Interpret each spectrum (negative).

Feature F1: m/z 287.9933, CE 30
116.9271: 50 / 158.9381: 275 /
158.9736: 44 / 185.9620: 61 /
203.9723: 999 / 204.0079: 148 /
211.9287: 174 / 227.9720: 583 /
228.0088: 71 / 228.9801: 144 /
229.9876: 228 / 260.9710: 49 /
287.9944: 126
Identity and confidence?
Reads as inorganic or metal-containing ion. The spectrum may be mixed. RT = 737 s

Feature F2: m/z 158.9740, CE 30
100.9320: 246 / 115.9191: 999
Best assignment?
Reads as inorganic or metal-containing ion. RT = 738 s

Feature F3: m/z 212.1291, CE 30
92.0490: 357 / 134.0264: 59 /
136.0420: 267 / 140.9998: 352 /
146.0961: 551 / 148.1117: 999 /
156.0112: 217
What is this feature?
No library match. Candidate ion formulas, none certain: C11H18NO3- 0.68. The first would be C11H19NO3 as [M-H]-. If C11H18NO3-: assigned ions: 148.1117 C10H14N-, 146.0961 C10H12N-, 92.0490 C6H6N-. Neutral losses: CH2O2 + H2O to 148.1117. The spectrum may be mixed. RT = 738 s

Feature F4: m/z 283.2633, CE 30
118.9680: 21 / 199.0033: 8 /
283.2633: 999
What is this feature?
Composition C18H35O2-; not identified further. A better scan would help confirm this. RT = 738 s

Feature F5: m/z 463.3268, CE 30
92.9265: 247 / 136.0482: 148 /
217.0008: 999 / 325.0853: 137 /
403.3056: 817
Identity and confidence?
Best ion formula, uncertain: C24H47O8-. A better scan would help confirm this. RT = 738 s

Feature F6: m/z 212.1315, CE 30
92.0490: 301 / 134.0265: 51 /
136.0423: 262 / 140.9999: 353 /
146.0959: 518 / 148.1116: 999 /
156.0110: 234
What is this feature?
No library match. No confident formula. The spectrum may be mixed. RT = 739 s

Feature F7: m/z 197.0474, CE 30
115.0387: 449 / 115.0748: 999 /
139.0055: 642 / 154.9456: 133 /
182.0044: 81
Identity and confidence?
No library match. Candidate ion formulas, none certain: C6H13O5S- 0.73. The first would be C6H14O5S as [M-H]-. If C6H13O5S-: peaks explained: 139.0055 C3H7O4S-, 115.0748 C6H11O2-, 115.0387 C5H7O3-. RT = 739 s

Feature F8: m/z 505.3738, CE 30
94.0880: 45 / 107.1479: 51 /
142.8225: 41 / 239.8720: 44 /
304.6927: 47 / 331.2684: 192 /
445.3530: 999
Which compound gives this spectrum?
Composition C27H53O8-; not identified further. A better scan would help confirm this. RT = 739 s

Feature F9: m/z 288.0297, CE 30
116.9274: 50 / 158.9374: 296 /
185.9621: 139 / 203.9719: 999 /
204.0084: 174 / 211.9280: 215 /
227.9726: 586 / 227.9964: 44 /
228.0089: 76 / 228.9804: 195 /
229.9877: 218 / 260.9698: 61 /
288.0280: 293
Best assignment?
Reads as inorganic or metal-containing ion. RT = 739 s

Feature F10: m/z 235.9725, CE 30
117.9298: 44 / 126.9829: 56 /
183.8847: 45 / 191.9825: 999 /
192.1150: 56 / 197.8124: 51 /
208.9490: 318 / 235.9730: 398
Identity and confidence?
Reads as inorganic or metal-containing ion. RT = 740 s

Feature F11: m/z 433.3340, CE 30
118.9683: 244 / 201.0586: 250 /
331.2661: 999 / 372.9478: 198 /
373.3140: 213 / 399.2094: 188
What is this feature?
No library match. Candidate ion formulas, none certain: C24H49O4S- 0.15. RT = 740 s

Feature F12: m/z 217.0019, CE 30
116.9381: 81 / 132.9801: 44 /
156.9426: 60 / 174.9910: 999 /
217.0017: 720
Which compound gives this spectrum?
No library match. Candidate ion formulas, none certain: C7H6ClN2O4- 0.15. Neutral losses: C2H2O to 174.9910. RT = 740 s

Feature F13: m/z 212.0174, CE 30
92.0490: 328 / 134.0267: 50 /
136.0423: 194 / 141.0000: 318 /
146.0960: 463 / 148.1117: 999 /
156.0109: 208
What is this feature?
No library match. No confident formula. The spectrum may be mixed. RT = 740 s

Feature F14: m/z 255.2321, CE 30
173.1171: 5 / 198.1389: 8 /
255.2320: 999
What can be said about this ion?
Best ion formula, uncertain: C16H31O2-. A better scan would help confirm this. RT = 740 s

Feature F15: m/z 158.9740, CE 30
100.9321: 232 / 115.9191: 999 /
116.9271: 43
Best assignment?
Reads as inorganic or metal-containing ion. RT = 740 s

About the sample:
Sample origin: Homo sapiens
Mass spectrometer: Thermo Q Exactive Plus Orbitrap
Time: time point 14
Method: CSH, negative mode
Material: jejunum lumen supernatant
Sample metadata: factor: Time point 14
Data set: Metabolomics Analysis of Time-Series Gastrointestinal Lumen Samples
